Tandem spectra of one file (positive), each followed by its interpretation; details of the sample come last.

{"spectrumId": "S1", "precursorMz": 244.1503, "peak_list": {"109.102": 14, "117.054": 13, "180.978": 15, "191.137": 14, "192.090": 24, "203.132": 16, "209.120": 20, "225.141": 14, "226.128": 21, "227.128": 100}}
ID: Mass differences fit NH3 to 227.128. Fragments with one fitting formula: 109.102 C8H13+. Candidate ion formulas, none certain: C12H22NO4+ (score 0.31, explains 40%). RT = 230 s

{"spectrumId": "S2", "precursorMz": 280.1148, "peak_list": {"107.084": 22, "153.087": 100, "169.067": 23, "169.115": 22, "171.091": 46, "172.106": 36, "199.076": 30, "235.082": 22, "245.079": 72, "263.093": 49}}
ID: Mass differences fit NH3 to 263.093, H2O + NH3 to 245.079. RT = 233 s

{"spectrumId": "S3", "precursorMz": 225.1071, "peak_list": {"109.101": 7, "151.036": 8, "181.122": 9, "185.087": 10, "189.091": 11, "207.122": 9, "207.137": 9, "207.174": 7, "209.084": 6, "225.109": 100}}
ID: The ion is C10H18NaO4+. This ion alone may not settle the call. RT = 238 s

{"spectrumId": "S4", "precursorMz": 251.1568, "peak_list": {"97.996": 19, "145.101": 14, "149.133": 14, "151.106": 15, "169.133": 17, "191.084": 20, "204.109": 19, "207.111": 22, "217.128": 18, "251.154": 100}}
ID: Unassigned. RT = 240 s

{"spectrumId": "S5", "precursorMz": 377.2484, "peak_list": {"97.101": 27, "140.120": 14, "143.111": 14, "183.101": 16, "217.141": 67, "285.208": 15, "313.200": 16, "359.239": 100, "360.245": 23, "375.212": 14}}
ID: Mass differences fit H2O to 359.239. Fragments with one fitting formula: 97.101 C7H13+. RT = 247 s

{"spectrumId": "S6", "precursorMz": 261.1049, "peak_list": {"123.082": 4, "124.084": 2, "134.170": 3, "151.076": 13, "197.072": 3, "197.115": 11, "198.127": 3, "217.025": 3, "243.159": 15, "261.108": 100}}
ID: The ion is C13H18NaO4+. This ion alone may not settle the call. RT = 250 s

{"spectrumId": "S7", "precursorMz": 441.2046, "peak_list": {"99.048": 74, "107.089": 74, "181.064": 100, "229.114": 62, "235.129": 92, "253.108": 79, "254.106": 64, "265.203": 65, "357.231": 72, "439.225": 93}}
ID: Ion formula probably C20H34NaO9+. This ion alone may not settle the call. RT = 252 s

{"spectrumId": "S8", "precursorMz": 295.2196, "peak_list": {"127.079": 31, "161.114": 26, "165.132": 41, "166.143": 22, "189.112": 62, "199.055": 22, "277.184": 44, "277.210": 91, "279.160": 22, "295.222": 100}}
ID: Mass differences fit H2O to 277.210. RT = 257 s

{"spectrumId": "S9", "precursorMz": 405.2455, "peak_list": {"125.095": 6, "171.098": 15, "189.106": 10, "217.143": [58, "C11H21O4+"], "227.125": 18, "245.138": [61, "C12H21O5+"], "246.140": 14, "369.226": [28, "C20H33O6+ (2 H2O lost)"], "387.235": [100, "C20H35O7+ (H2O lost)"], "388.242": 24}}
ID: Ion formula probably C20H37O8+. RT = 257 s

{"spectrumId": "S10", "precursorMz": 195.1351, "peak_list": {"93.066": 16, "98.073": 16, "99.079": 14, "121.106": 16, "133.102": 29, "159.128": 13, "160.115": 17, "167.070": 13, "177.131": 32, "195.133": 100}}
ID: No confident match or formula. RT = 258 s

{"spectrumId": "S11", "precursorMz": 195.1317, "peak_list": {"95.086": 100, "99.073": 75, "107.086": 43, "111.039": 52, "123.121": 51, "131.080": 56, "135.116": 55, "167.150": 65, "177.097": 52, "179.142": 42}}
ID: No confident match or formula. RT = 259 s

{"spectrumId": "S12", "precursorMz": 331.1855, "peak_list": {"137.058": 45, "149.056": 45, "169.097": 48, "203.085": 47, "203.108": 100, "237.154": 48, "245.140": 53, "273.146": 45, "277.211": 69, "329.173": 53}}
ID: Ion formula probably C20H27O4+. A better scan would help confirm this. Much of the strong signal is not assigned to this ion. RT = 267 s

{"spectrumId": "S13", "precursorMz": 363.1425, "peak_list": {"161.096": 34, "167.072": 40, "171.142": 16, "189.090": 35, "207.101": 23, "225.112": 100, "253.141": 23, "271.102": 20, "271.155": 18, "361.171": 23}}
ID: Unknown. RT = 267 s

{"spectrumId": "S14", "precursorMz": 450.2607, "peak_list": {"171.102": [18, "C9H15O3+"], "189.111": [17, "C9H17O4+"], "227.124": 66, "228.127": 12, "245.138": [29, "C12H21O5+"], "397.218": 15, "398.227": 8, "415.232": [100, "C21H35O8+ (H2O + NH3 lost)"], "416.241": 21, "433.247": [16, "C21H37O9+ (NH3 lost)"]}}
ID: Ion formula probably C21H40NO9+. RT = 268 s

{"spectrumId": "S15", "precursorMz": 143.1045, "peak_list": {"97.100": [25, "C7H13+ (CH2O2 lost)"], "116.978": 4, "125.056": 17, "143.108": [100, "precursor"]}}
ID: Ion formula probably C8H15O2+. Estimated probability 0.66. RT = 271 s.
Chance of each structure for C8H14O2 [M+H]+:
  hex-2-enyl acetate, CCCC=CCOC(C)=O 26%
  other 74%

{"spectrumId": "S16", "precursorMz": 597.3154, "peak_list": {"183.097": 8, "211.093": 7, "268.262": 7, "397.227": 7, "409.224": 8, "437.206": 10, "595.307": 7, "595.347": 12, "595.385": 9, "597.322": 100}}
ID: Ion formula probably C29H50NaO11+. This ion alone may not settle the call. RT = 316 s

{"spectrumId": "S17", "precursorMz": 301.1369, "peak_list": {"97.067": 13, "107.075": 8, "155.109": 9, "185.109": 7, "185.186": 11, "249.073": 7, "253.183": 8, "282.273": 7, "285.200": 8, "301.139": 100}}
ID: The ion is C16H22NaO4+. This ion alone may not settle the call. RT = 375 s

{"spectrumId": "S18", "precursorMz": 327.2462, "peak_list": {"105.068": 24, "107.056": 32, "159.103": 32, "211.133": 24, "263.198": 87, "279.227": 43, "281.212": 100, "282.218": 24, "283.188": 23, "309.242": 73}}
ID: Unknown. RT = 384 s

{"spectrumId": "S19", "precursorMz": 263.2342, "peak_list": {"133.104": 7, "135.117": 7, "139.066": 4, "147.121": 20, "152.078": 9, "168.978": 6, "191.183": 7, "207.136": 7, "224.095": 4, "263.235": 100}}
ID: Ion formula probably C18H31O+. This ion alone may not settle the call. RT = 436 s

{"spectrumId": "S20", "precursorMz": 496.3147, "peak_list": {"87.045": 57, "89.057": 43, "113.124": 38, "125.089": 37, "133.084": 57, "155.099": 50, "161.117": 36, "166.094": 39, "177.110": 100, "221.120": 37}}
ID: Fragments with one fitting formula: 87.045 C4H7O2+. RT = 459 s

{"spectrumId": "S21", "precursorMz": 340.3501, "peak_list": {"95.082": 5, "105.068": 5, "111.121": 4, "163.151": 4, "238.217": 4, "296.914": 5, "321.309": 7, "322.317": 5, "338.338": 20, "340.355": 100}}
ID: Unassigned. RT = 528 s

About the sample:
Organism or sample type: Mus musculus
Instrument: maXis
Preparation in this study: Mouse samples and SA113 culture extracts (EtOAc/CHCl3 or MeOH) analysed by LC-MS on a maXis qTOF instrument.
Study design: Mice with atopic dermatitis model samples grouped G1 to G4 were analysed by LC-MS, alongside cultures of Staphylococcus aureus SA113 extracted with different solvents. Blanks and a standard mix were run for quality control.
This injection: group: G2
Dataset: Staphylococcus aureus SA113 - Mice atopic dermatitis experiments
Tags: atopic dermatitis, Staphylococcus aureus
